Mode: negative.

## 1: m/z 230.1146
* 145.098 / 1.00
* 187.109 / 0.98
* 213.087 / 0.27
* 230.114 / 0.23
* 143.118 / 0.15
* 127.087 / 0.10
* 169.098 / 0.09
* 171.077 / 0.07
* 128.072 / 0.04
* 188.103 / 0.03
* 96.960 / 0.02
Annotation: [M-H]- of C9H17N3O4, probably N-acetylhomocitrulline, CC(=O)NC(CCCCNC(N)=O)C(=O)O.
Peak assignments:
- 127.087: C6H11N2O- (C3H5NO3 lost)
- 143.118: C7H15N2O- (C2HNO3 lost)
- 145.098: C6H13N2O2- (C3H3NO2 lost)
- 169.098: C8H13N2O2- (CH3NO2 lost)
- 171.077: C7H11N2O3- (C2H5NO lost)
- 187.109: C8H15N2O3- (HNCO lost)
- 213.087: C9H13N2O4- (NH3 lost)
- 230.114: C9H16N3O4- (precursor)
Candidates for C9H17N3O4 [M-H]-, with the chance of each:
- N-acetylhomocitrulline, CC(=O)NC(CCCCNC(N)=O)C(=O)O, p=0.73
- not listed, p=0.27

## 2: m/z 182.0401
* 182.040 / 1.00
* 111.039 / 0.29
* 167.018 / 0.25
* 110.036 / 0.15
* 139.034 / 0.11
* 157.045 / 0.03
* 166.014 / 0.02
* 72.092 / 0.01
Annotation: Neutral losses: HNCO to 139.034. By mass alone: 110.036 C4H4N3O-. Formula: undetermined. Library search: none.

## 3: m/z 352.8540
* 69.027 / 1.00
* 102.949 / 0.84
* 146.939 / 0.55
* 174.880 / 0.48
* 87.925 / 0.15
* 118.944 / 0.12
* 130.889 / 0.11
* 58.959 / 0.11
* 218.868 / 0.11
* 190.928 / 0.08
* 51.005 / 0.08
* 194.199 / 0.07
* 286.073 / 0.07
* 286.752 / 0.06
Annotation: Reads as inorganic or metal-containing ion.

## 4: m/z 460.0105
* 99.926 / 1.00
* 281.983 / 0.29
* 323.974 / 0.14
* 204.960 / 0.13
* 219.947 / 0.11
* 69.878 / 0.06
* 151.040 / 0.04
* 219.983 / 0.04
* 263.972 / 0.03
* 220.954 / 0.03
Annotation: Reads as inorganic or metal-containing ion.

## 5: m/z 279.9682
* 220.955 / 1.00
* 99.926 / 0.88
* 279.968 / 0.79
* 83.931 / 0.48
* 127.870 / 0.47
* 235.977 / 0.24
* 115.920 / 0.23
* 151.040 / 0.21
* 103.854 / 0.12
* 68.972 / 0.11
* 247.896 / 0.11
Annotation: Reads as inorganic or metal-containing ion.

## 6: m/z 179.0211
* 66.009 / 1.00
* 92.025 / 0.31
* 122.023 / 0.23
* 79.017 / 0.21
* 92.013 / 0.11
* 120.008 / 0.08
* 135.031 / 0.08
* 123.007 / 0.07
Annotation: Likely formula C6H4N4O3 ([M-H]-, ion C6H3N4O3-).
Peak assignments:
- 79.017: C3HN3-•
- 92.025: C4H2N3- (C2HNO3 lost)
- 122.023: C4H2N4O-•
- 135.031: C5H3N4O- (CO2 lost)
Candidates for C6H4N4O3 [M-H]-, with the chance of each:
- 9-methylpurine-2,6,8-trione, CN1C(=O)N=C2C(=O)NC(=O)N=C21, p=0.29
- 8-methoxypurine-2,6-dione, COC1=NC2=NC(=O)NC(=O)C2=N1, p=0.03
- COc1nc(O)nc2c1=NC(=O)N=2 (in silico), p=0.03
- not listed, p=0.65

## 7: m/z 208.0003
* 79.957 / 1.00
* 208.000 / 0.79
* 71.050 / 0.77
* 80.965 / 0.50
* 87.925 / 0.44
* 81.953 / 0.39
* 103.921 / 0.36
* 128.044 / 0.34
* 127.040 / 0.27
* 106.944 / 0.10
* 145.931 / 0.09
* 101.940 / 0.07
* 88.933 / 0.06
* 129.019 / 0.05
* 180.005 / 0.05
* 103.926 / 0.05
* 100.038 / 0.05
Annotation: Reads as inorganic or metal-containing ion.

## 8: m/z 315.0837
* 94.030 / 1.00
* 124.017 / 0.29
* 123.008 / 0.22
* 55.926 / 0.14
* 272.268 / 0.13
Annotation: By mass alone: 94.030 C5H4NO-. Formula candidates: C12H15N2O8- (score 0.70, explains 73%). If right, neutral C12H16N2O8, [M-H]-. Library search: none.

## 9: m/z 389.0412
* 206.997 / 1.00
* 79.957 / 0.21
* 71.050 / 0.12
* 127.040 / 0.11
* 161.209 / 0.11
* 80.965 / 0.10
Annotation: By mass alone: 127.040 C6H7O3-, 71.050 C4H7O-. Formula candidates: C12H13N4O9S- (score 0.12, explains 88%). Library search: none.

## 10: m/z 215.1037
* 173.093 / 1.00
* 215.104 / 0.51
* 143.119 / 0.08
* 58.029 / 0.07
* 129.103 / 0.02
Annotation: [M-H]- of C9H16N2O4, probably 2,5-Bis(acetylamino)pentanoic acid, CC(=O)NCCCC(NC(C)=O)C(=O)O. Class: Carboxylic acids and derivatives.
Peak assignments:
- 58.029: C2H4NO- (C7H11NO3 lost)
- 143.119: C7H15N2O- (C2O3 lost)
- 173.093: C7H13N2O3- (C2H2O lost)
- 215.104: C9H15N2O4- (precursor)
Candidates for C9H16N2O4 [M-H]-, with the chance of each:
- 2,5-Bis(acetylamino)pentanoic acid, CC(=O)NCCCC(NC(C)=O)C(=O)O, p=0.83
- not listed, p=0.17

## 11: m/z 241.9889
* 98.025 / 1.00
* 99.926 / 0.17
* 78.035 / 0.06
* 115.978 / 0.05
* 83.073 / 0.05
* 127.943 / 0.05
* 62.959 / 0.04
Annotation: By mass alone: 78.035 C5H4N-. Formula: undetermined. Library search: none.

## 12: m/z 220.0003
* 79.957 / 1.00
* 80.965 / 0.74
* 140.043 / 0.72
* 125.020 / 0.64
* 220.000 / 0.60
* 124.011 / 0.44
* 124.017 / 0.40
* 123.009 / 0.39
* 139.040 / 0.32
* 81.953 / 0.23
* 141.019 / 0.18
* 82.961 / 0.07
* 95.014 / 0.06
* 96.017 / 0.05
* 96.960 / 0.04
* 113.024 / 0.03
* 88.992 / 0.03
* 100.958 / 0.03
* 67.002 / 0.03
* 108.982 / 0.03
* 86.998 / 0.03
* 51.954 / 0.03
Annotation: Neutral losses: SO3 to 140.043. By mass alone: 141.019 C6H5O4-, 139.040 C7H7O3-, 95.014 C5H3O2-. Formula: undetermined. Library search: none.

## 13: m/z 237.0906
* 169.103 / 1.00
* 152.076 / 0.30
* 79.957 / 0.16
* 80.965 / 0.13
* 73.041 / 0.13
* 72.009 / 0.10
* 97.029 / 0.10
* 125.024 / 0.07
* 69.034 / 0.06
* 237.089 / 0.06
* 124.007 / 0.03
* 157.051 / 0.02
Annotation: By mass alone: 97.029 C5H5O2-, 73.041 C2H5N2O-, 72.009 C2H2NO2-, 69.034 C4H5O-. Formula: undetermined. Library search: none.

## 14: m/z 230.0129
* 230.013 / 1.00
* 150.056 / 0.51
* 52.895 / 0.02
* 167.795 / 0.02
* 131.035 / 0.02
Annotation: [M-H]- of C8H9NO5S; a weak lead is Paracetamol sulfate, CC(=O)Nc1ccc(OS(=O)(=O)O)cc1 or something close to it.
Peak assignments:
- 150.056: C8H8NO2- (SO3 lost)
- 230.013: C8H8NO5S- (precursor)
Candidates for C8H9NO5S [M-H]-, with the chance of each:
- Paracetamol sulfate, CC(=O)Nc1ccc(OS(=O)(=O)O)cc1, p=0.48
- not listed, p=0.52

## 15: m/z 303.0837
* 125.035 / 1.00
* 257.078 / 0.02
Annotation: Tentatively 3-Methyluridine, Cn1c(=O)ccn(C2OC(CO)C(O)C2O)c1=O (C10H14N2O6, [M+HCOO]-).
Peak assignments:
- 125.035: C5H5N2O2- (C6H10O6 lost)
Candidates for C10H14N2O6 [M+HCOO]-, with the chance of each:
- 3-Methyluridine, Cn1c(=O)ccn(C2OC(CO)C(O)C2O)c1=O, p=0.50
- 5-Methyluridine, Cc1cn(C2OC(CO)C(O)C2O)c(=O)[nH]c1=O, p=0.06
- not listed, p=0.44
